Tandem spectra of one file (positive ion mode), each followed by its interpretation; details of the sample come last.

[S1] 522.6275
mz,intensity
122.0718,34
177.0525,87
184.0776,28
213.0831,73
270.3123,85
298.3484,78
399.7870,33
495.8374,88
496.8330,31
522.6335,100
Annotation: No formula scored well. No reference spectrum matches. RT = 15.7 min

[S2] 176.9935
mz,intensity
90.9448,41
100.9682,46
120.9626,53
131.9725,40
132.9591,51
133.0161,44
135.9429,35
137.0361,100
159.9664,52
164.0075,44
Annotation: Losses from the precursor: NH3 to 159.9664. No formula scored well. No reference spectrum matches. RT = 17.1 min

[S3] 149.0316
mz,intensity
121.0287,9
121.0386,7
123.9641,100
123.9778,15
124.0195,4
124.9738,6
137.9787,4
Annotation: Likely inorganic or metal-containing ion. (p = 0.80). RT = 16.6 min

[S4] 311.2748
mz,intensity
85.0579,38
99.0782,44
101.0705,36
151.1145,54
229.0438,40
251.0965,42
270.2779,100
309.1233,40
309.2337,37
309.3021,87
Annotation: Small ions: 101.0705 C4H9N2O+. No formula scored well. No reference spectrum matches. RT = 15.4 min

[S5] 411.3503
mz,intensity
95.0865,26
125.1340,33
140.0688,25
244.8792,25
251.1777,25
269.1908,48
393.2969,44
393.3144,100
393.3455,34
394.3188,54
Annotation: Losses from the precursor: NH3 to 394.3188. Small ions: 125.1340 C9H17+, 95.0865 C7H11+. No formula scored well. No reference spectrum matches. RT = 13.3 min

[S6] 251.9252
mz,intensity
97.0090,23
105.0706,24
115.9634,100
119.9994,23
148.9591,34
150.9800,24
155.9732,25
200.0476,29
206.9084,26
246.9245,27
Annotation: No formula scored well. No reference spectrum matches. RT = 13.3 min

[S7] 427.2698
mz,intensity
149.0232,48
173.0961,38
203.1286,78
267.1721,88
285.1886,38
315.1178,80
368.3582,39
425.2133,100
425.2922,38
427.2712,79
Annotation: No formula scored well. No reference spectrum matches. RT = 15.3 min

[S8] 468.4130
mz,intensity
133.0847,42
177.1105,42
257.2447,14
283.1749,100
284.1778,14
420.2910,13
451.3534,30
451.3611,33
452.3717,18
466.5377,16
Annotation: Candidate ion formulas, none certain: C28H54NO4+ (score 0.12, explains 55%). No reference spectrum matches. RT = 14.9 min

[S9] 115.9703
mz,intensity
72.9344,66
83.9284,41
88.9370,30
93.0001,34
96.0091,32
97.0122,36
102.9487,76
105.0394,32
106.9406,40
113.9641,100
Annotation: No formula scored well. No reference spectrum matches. RT = 17.0 min

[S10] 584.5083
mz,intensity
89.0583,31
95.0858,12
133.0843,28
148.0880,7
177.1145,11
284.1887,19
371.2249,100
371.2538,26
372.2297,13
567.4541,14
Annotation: Small ions: 89.0583 C4H9O2+. Often a marker: 89.0583 (polyethylene glycol unit); isomers are possible. No formula scored well. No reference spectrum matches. RT = 15.4 min

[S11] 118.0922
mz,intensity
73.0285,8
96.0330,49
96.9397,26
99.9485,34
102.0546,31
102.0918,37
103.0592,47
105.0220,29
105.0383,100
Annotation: No formula scored well. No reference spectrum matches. RT = 13.1 min

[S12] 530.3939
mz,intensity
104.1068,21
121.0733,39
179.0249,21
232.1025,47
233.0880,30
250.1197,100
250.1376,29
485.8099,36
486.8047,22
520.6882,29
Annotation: Small ions: 104.1068 C5H14NO+. Often a marker: 104.1068 (choline); isomers are possible. No formula scored well. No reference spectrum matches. RT = 14.1 min

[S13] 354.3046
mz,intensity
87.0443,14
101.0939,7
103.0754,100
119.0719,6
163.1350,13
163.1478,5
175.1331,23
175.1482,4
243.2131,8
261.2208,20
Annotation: Candidate ion formulas, none certain: C21H40NO3+ (score 0.74, explains 70%). The first would be C21H39NO3 as [M+H]+. If C21H40NO3+: assigned ions: 261.2208 C18H29O+, 243.2131 C18H27+, 175.1482 C13H19+, 175.1331 C9H19O3+, 163.1478 C12H19+, 119.0719 C5H11O3+, 103.0754 C5H11O2+, 87.0443 C4H7O2+. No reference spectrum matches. RT = 13.5 min

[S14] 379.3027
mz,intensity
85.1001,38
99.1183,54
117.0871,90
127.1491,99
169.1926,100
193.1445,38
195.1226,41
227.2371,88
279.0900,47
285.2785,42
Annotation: Small ions: 127.1491 C9H19+, 99.1183 C7H15+, 85.1001 C6H13+. No formula scored well. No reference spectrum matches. RT = 16.2 min

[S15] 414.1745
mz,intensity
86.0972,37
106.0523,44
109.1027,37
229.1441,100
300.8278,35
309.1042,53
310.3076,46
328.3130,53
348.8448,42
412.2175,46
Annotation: Small ions: 109.1027 C8H13+, 86.0972 C5H12N+. No formula scored well. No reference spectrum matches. RT = 14.1 min

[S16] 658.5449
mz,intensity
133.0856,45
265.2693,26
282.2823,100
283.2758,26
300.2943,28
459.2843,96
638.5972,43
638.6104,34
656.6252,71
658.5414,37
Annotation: No formula scored well. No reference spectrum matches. RT = 15.1 min

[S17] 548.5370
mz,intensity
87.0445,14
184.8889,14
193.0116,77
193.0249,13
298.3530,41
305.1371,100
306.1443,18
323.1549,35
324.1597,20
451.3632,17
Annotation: Small ions: 87.0445 C4H7O2+. No formula scored well. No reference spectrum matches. RT = 16.2 min

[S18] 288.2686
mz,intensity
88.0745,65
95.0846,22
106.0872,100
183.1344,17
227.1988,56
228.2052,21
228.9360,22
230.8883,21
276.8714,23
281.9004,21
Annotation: Small ions: 106.0872 C4H12NO2+, 88.0745 C4H10NO+. No formula scored well. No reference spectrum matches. RT = 13.1 min

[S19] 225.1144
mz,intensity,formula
77.0393,22,C6H5+
91.0535,57,C7H7+
92.0486,42,
93.0592,32,
93.0683,54,C7H9+
94.0406,30,
120.0443,57,
121.0513,68,C4H9O4+
121.0633,45,C8H9O+
165.0546,100,C9H9O3+ (C3H8O lost)
Annotation: Tentative composition C12H17O4+. (p = 0.84). RT = 12.8 min.
Chance of each structure for C12H16O4 [M+H]+: 3-hydroxypropyl 2-(4-methoxyphenyl)acetate, COc1ccc(CC(=O)OCCCO)cc1 14% | none of these 86%

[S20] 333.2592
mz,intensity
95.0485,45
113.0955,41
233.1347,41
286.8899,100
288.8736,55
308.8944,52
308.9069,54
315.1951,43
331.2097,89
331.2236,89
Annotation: No formula scored well. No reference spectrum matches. RT = 14.8 min

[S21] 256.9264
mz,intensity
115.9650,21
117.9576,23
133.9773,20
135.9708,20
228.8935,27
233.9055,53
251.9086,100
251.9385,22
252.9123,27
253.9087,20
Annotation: Losses from the precursor: C2H4 to 228.8935. No formula scored well. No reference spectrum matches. RT = 13.9 min

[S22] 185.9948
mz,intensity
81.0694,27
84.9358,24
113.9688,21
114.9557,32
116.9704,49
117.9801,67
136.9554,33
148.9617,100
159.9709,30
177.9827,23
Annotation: No formula scored well. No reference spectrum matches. RT = 17.2 min

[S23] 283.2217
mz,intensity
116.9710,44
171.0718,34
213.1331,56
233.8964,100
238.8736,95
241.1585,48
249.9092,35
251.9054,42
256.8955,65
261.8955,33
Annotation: No formula scored well. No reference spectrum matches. RT = 15.0 min

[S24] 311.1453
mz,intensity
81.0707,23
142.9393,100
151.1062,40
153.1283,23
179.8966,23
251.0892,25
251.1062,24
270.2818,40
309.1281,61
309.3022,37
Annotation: Small ions: 151.1062 C5H15N2O3+, 81.0707 C6H9+. No formula scored well. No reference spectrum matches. RT = 15.5 min

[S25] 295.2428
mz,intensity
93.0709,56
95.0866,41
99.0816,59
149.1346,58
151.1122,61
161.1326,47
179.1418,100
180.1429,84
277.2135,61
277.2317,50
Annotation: Losses from the precursor: H2O to 277.2317. Small ions: 95.0866 C7H11+, 93.0709 C7H9+. No formula scored well. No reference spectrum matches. RT = 14.1 min

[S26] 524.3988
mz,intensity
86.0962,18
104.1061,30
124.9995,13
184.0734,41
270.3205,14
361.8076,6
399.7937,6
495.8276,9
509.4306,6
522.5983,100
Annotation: Small ions: 104.1061 C5H14NO+, 86.0962 C5H12N+. Often a marker: 104.1061 (choline); isomers are possible. No formula scored well. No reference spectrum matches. RT = 14.8 min

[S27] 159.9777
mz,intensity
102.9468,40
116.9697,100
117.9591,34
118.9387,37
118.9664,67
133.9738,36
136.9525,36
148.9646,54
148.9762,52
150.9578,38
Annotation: Losses from the precursor: HNCO to 116.9697. No formula scored well. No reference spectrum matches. RT = 17.1 min

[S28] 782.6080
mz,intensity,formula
140.0706,5,C7H10NO2+
184.0724,100,C5H15NO4P+
185.0724,6,
208.0001,7,C5H7NO6P+
599.5059,19,C39H67O4+
780.5526,4,
Annotation: Tentative composition C45H85NO7P+. (p = 0.58). RT = 14.5 min

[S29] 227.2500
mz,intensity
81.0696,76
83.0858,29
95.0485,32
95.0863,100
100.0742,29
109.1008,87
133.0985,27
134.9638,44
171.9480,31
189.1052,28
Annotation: Small ions: 83.0858 C6H11+. No formula scored well. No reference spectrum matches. RT = 15.7 min

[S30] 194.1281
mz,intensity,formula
79.0566,17,
89.0383,17,C7H5+
105.0714,52,C8H9+ (C2H7N3O lost)
107.0474,46,
133.0658,48,C9H9O+ (CH7N3 lost)
135.0436,100,
135.0542,48,C7H7N2O+ (C3H9N lost)
135.0661,11,
192.1402,23,
192.1514,21,
Annotation: Tentative composition C10H16N3O+. This scan alone may not settle the call. (p = 0.89). RT = 15.3 min.
Chance of each structure for C10H15N3O [M+H]+: Guanoxyfen, N=C(N)NCCCOc1ccccc1 35% | N-[2-(1H-imidazol-5-yl)ethyl]-3-methylbut-2-enamide, CC(C)=CC(=O)NCCc1cnc[nH]1 8% | none of these 57%

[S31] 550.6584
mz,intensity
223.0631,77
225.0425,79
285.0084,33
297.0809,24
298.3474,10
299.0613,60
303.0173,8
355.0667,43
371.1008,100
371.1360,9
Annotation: Likely siloxane background ion. (p = 0.95). RT = 15.6 min

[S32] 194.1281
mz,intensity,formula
89.0351,10,
103.0655,10,
105.0692,30,C8H9+ (C2H7N3O lost)
107.0511,100,C7H7O+ (C3H9N3 lost)
133.0630,43,
135.0437,95,
135.0668,20,
136.0506,23,C6H6N3O+ (C4H10 lost)
192.1295,18,
192.1387,11,
Annotation: Tentative composition C10H16N3O+. This spectrum alone may not be enough to confirm it. (p = 0.61). RT = 14.1 min.
Chance of each structure for C10H15N3O [M+H]+: Guanoxyfen, N=C(N)NCCCOc1ccccc1 24% | N-[2-(1H-imidazol-5-yl)ethyl]-3-methylbut-2-enamide, CC(C)=CC(=O)NCCc1cnc[nH]1 6% | none of these 70%
